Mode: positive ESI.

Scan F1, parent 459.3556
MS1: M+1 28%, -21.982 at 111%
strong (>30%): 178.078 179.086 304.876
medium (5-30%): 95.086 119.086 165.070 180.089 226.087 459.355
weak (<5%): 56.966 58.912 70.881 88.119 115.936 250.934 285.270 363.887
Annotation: By mass alone: 119.086 C9H11+, 95.086 C7H11+. Observed at 622 s. Energy setting: 55.

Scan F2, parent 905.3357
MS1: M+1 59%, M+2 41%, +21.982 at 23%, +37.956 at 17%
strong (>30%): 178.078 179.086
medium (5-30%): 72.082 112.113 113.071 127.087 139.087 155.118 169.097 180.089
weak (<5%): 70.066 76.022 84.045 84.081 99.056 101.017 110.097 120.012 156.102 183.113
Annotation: By mass alone: 139.087 C7H11N2O+, 127.087 C6H11N2O+, 113.071 C5H9N2O+, 112.113 C7H14N+, 72.082 C4H10N+. Observed at 623 s. Energy setting: 55.

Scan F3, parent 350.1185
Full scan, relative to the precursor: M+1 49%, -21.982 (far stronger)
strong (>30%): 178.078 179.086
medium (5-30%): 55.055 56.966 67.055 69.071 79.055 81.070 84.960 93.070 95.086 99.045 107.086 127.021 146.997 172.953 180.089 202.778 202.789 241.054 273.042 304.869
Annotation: By mass alone: 107.086 C8H11+, 99.045 C5H7O2+, 95.086 C7H11+, 93.070 C7H9+, 81.070 C6H9+, 79.055 C6H7+. Observed at 622 s. Energy setting: 55.

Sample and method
Organism: Bacteroides fragilis
Mass spectrometer: Thermo Q-Exactive HF
Preparation in this study: Microbial cells quenched; polyamines Fmoc-derivatized and run on C18 LC-HRMS (positive); polar extracts (MTBE/water) run on ZIC-pHILIC, Q-Exactive HF, 24 h 13C-inulin incubation.
Time: 24 h
Strain: ATCC 25285
Treatment: 13C-labelled inulin tracer
Method: Fmoc-derivatization-LC-HRMS
Material: microbial cells
Study: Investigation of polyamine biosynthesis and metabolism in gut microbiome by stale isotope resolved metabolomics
